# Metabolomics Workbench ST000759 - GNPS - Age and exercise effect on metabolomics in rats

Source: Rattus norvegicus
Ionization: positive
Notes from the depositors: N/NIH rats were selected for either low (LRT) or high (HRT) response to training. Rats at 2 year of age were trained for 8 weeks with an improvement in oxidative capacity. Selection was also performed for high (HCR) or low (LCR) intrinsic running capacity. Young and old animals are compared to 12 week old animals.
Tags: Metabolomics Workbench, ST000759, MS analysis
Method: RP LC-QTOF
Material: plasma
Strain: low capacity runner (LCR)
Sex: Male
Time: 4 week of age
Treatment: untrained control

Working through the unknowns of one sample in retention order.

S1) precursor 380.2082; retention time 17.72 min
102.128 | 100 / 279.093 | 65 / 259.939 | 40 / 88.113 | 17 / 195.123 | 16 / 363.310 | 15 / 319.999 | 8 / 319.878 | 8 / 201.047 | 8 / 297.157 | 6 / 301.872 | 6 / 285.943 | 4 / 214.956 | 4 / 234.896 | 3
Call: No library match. No confident formula. Small ions: 102.128 C6H16N+, 88.113 C5H14N+.

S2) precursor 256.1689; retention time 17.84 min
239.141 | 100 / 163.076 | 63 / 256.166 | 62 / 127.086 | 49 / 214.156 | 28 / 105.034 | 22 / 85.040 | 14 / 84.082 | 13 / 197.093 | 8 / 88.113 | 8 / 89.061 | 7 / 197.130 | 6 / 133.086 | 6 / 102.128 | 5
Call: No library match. No confident formula. Small ions: 102.128 C6H16N+, 88.113 C5H14N+.

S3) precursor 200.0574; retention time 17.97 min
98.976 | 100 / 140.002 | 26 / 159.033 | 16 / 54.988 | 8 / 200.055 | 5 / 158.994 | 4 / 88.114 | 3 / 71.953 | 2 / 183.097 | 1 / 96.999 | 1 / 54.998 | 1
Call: Probably not a sample metabolite as such: calcium adduct ion, CaC7H14NO3+. Estimated probability 0.58.

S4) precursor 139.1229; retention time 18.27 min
139.123 | 100 (C8H15N2+ precursor) / 97.077 | 54 (C5H9N2+) / 56.052 | 8 / 123.095 | 7 / 121.040 | 5 / 93.044 | 4 / 124.095 | 3 / 97.041 | 2 / 122.090 | 2 / 95.062 | 1 / 121.030 | 1 / 121.080 | 1 / 77.040 | 1 / 78.946 | 1
Call: Tentative composition C8H15N2+. The call may need more than this one scan. Estimated probability 0.67.

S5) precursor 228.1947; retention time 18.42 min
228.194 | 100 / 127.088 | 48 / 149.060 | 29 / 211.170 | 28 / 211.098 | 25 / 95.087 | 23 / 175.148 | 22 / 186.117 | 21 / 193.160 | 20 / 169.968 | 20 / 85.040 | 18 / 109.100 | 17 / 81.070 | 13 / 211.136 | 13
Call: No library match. No confident formula. Mass differences fit NH3 to 211.170. Small ions: 81.070 C6H9+.

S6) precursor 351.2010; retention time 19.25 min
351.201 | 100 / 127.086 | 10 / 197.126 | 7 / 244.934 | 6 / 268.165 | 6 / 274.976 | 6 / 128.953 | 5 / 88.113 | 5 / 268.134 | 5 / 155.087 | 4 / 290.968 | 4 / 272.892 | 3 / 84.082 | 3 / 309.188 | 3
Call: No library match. No confident formula.
